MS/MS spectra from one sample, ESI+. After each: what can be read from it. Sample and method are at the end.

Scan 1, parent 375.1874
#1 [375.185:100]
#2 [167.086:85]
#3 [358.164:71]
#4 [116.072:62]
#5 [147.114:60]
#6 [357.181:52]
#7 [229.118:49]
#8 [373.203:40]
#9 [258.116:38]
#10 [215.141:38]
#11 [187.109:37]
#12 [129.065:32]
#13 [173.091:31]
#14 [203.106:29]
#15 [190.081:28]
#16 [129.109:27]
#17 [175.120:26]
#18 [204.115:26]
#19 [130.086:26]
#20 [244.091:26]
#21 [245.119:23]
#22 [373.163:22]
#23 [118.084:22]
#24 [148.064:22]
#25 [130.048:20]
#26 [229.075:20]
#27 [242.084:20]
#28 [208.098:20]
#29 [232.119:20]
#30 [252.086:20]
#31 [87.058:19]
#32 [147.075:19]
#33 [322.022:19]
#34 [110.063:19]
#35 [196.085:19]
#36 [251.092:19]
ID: Ion formula probably C15H27N4O7+. A better scan would help confirm this. Elutes at 1.2 min.

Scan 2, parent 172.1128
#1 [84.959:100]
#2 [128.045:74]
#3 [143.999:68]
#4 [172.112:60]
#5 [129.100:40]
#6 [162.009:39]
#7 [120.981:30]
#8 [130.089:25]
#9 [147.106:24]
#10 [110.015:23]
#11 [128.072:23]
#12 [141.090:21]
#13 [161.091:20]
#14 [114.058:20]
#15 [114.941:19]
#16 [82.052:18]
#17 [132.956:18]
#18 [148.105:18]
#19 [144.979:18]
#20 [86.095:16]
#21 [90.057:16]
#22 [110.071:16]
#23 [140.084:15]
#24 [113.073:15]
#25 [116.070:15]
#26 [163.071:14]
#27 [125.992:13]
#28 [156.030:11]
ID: Small ions: 86.095 C5H12N+. Commonly read as 86.095 (leucine or isoleucine immonium), though other structures fit. Elutes at 1.2 min.

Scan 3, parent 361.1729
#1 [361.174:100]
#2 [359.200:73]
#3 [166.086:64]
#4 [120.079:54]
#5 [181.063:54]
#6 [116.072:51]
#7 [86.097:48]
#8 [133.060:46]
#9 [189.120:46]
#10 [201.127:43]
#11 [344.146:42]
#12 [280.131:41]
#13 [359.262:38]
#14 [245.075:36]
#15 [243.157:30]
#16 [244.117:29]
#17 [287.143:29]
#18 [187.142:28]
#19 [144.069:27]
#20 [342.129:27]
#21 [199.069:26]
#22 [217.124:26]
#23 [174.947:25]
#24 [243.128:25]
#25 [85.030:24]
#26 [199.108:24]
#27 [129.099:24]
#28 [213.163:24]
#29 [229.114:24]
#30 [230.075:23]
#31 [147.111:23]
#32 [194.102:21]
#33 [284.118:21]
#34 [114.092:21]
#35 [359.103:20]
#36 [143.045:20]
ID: Losses from the precursor: NH3 to 344.146. Small ions: 147.111 C6H15N2O2+, 116.072 C5H10NO2+, 86.097 C5H12N+, 85.030 C4H5O2+. Commonly read as 86.097 (leucine or isoleucine immonium), though other structures fit. Elutes at 1.2 min.

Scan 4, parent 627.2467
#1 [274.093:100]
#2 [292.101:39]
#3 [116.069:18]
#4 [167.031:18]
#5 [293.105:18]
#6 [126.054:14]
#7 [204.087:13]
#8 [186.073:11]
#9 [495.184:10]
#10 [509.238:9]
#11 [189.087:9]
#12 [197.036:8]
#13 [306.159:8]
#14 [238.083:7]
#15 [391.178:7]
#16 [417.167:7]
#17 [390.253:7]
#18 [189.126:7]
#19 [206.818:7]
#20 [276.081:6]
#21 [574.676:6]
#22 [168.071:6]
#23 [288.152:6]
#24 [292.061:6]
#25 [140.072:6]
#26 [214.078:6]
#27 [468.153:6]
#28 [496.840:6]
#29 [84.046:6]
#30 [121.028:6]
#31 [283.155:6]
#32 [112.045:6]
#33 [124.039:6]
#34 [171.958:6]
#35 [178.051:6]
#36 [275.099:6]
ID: Small ions: 140.072 C7H10NO2+, 116.069 C5H10NO2+. Elutes at 1.2 min.

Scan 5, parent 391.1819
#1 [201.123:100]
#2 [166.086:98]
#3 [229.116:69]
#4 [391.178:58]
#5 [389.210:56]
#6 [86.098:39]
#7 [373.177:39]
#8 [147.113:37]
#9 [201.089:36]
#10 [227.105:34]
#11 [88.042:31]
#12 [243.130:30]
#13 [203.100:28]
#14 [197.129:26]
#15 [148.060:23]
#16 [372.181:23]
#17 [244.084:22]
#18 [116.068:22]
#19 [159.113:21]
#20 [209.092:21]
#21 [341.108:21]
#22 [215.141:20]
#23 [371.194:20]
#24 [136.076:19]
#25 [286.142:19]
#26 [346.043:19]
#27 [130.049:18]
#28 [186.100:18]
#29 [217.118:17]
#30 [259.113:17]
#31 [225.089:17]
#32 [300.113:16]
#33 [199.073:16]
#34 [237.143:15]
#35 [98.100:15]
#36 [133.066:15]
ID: Ion formula probably C15H27N4O8+. The call may need more than this one scan. Elutes at 1.2 min.
Structure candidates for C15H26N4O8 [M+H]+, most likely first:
  Lys-Asp-Glu, NCCCCC(N)C(=O)NC(CC(=O)O)C(=O)NC(CCC(=O)O)C(=O)O 0.09
  Lys-Glu-Asp, NCCCCC(N)C(=O)NC(CCC(=O)O)C(=O)NC(CC(=O)O)C(=O)O 0.04
  none of these 0.87

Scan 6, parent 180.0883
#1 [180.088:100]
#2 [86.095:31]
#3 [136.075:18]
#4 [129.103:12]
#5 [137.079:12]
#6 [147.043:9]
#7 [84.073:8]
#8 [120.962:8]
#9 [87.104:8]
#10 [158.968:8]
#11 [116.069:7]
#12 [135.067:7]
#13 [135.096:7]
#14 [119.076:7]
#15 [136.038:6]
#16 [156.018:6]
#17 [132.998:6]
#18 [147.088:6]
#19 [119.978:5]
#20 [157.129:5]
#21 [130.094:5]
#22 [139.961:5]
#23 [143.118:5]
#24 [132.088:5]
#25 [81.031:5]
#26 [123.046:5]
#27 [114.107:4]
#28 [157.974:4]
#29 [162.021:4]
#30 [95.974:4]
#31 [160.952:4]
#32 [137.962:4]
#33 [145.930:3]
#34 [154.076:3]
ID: Losses from the precursor: CH3NO to 135.067. Small ions: 86.095 C5H12N+. Commonly read as 86.095 (leucine or isoleucine immonium), though other structures fit. Elutes at 1.3 min.

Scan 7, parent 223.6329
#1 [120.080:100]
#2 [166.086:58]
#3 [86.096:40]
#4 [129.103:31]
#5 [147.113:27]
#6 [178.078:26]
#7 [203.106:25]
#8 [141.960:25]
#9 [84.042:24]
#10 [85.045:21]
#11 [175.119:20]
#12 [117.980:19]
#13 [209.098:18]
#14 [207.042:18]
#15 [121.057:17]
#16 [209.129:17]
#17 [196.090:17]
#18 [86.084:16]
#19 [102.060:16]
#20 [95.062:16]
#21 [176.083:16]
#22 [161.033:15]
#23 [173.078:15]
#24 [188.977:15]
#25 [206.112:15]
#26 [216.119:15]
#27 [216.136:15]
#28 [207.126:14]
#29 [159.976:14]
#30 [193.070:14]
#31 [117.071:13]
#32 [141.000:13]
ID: Unknown. Elutes at 1.3 min.

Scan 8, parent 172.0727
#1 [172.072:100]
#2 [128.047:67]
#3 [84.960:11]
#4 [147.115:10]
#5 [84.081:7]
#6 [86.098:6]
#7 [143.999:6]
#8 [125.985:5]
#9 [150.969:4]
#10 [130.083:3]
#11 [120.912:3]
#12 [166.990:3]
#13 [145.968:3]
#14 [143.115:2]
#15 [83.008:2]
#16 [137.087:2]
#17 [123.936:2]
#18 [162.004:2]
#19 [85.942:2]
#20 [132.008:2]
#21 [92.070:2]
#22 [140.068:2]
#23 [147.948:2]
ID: Ion formula probably C6H10N3O3+. Elutes at 1.3 min.

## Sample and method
Organism or sample type: Mus musculus
Acquired on: maXis
This injection: time: 11 months; antibiotics: ampicillin, vancomycin, neomycin, metronidazole; strain: C57Bl/6; treatment: high-fat diet; health: NASH, obesity, HCC,CD8KO, ABX; extract: ethanol-water (9:1); material: feces; method: reverse phase C18, ESI positive, maXis Impact HD; genotype: Cd8a knockout
Study: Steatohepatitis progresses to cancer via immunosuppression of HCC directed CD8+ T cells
